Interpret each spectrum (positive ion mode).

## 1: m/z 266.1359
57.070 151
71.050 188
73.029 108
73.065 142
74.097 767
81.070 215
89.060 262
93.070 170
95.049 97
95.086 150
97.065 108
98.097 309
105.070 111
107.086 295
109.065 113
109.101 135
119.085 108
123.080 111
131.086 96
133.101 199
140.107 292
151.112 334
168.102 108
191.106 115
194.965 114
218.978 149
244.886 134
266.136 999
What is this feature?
Tentative composition C12H21NNaO4+. This ion alone may not settle the call. Observed at 84 s.
Peaks: 57.070 C4H9+; 71.050 C4H7O+; 73.029 C3H5O2+; 73.065 C4H9O+; 74.097 C4H12N+; 81.070 C6H9+; 89.060 C4H9O2+; 93.070 C7H9+; 95.049 C6H7O+; 95.086 C7H11+; 97.065 C6H9O+; 98.097 C6H12N+; 105.070 C8H9+; 107.086 C8H11+; 109.065 C7H9O+; 109.101 C8H13+; 119.085 C9H11+; 123.080 C8H11O+; 140.107 C8H14NO+; 151.112 C10H15O+; 168.102 C9H14NO2+ (loss of C3H7NaO2); 191.106 C12H15O2+ (loss of H6NNaO2); 266.136 precursor

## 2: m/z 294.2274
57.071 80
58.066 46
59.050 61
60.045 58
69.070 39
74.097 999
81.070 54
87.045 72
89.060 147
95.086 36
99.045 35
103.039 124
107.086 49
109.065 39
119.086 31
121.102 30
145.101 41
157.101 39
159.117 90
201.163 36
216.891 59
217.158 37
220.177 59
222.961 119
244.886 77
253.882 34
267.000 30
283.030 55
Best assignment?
Tentative composition C14H32NO5+. Observed at 82 s.
Peaks: 57.071 C4H9+; 58.066 C3H8N+; 59.050 C3H7O+; 60.045 C2H6NO+; 74.097 C4H12N+; 81.070 C6H9+; 87.045 C4H7O2+; 89.060 C4H9O2+; 103.039 C4H7O3+; 107.086 C8H11+

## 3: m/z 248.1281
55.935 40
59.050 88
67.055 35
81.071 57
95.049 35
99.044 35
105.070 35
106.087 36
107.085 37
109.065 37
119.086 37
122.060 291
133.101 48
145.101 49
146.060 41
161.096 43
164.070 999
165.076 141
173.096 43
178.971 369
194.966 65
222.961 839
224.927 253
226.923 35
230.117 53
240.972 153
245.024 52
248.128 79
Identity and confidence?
Likely formula C14H17NO3 ([M+H]+, ion C14H18NO3+). Some main peaks are unassigned, so the spectrum may be mixed. Observed at 87 s.

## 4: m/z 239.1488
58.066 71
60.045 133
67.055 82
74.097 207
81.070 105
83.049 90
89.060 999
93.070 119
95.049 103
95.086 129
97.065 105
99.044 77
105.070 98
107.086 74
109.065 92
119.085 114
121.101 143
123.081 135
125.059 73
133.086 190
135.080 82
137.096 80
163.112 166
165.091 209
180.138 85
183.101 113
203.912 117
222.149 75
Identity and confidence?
Likely formula C10H22O6 ([M+H]+, ion C10H23O6+). Observed at 93 s.
Candidates for C10H22O6 [M+H]+, with the chance of each: pentaethylene glycol, OCCOCCOCCOCCOCCO (31%); 1,2,5,6-tetramethoxyhexane-3,4-diol, COCC(OC)C(O)C(O)C(COC)OC (4%); other (65%)
Peaks: 67.055 C5H7+; 81.070 C6H9+; 83.049 C5H7O+; 89.060 C4H9O2+; 93.070 C7H9+; 95.049 C6H7O+; 95.086 C7H11+; 97.065 C6H9O+; 99.044 C5H7O2+; 105.070 C8H9+; 107.086 C8H11+; 109.065 C7H9O+; 119.085 C9H11+; 123.081 C8H11O+; 125.059 C7H9O2+; 135.080 C9H11O+; 137.096 C9H13O+

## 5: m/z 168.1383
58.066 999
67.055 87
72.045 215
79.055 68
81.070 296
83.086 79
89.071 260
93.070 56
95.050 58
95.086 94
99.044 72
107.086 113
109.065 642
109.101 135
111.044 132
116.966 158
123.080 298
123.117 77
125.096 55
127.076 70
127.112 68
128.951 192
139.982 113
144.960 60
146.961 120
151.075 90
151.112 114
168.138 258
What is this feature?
Likely formula C10H17NO ([M+H]+, ion C10H18NO+). Observed at 84 s.
Candidates, with the chance of each: Atagabalin, CC1CC(CN)(CC(=O)O)CC1C as [M+H-H2O]+ (7%); 1,3,3-trimethyl-2-azabicyclo[2.2.2]octan-5-one, CC12CCC(C(=O)C1)C(C)(C)N2 as [M+H]+ (6%); CC1CNCC2C(C)C(=O)CC12 as [M+H]+ (3%); other (84%)
Peaks: 58.066 C3H8N+; 67.055 C5H7+; 72.045 C3H6NO+ (loss of C7H12); 79.055 C6H7+ (loss of C4H11NO); 81.070 C6H9+ (loss of C4H9NO); 83.086 C6H11+ (loss of C4H7NO); 93.070 C7H9+ (loss of C3H9NO); 95.050 C6H7O+ (loss of C4H11N); 95.086 C7H11+ (loss of C3H7NO); 107.086 C8H11+ (loss of C2H7NO); 109.065 C7H9O+ (loss of C3H9N); 109.101 C8H13+ (loss of C2H5NO); 123.080 C8H11O+ (loss of C2H7N); 123.117 C9H15+ (loss of CH3NO); 125.096 C8H13O+ (loss of C2H5N); 127.112 C8H15O+ (loss of C2H3N); 151.112 C10H15O+ (loss of NH3); 168.138 precursor

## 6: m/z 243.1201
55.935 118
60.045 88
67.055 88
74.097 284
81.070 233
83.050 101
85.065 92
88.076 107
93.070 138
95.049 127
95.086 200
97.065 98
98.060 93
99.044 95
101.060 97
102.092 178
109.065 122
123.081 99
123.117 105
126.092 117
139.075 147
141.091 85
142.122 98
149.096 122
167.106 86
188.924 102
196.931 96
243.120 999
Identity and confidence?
Tentative composition C10H20NaO5+. This ion alone may not settle the call. Observed at 82 s.
Peaks: 67.055 C5H7+; 81.070 C6H9+; 83.050 C5H7O+; 85.065 C5H9O+; 93.070 C7H9+; 95.049 C6H7O+; 95.086 C7H11+; 97.065 C6H9O+; 99.044 C5H7O2+; 101.060 C5H9O2+; 109.065 C7H9O+; 123.081 C8H11O+; 123.117 C9H15+; 139.075 C8H11O2+; 141.091 C8H13O2+; 149.096 C10H13O+ (loss of H7NaO4); 167.106 C10H15O2+ (loss of H5NaO3); 243.120 precursor

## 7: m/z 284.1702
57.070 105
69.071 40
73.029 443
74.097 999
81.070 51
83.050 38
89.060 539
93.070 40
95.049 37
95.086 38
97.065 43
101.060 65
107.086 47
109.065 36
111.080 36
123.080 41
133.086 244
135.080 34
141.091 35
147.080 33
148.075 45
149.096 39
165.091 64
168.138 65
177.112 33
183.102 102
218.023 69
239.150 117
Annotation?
Tentative composition C11H26NO7+. Observed at 93 s.
Peaks: 57.070 C4H9+; 69.071 C5H9+; 73.029 C3H5O2+; 74.097 C4H12N+; 81.070 C6H9+; 89.060 C4H9O2+; 97.065 C6H9O+; 101.060 C5H9O2+; 107.086 C8H11+; 123.080 C8H11O+; 148.075 C9H10NO+; 165.091 C10H13O2+; 168.138 C10H18NO+; 183.102 C10H15O3+; 239.150 C10H23O6+ (loss of CH3NO)

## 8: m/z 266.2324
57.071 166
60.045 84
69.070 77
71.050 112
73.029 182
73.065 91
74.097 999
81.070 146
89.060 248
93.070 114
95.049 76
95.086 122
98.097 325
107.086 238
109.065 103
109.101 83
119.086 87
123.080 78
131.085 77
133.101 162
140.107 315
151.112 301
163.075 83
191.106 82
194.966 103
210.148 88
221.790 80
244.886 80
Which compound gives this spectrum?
Low-mass fragments fit 74.097 C4H12N+. Formula: undetermined. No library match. Observed at 90 s.

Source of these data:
Source given for the study: environmental samples
Acquired on: Q Exactive HF
Preparation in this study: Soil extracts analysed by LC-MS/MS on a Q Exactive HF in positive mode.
Material: forest soil
Setting: forest
Method: positive mode LC-MS/MS, Q Exactive HF
Dataset: Tuebingen Forest Soil Meta-Metabolome
Accession: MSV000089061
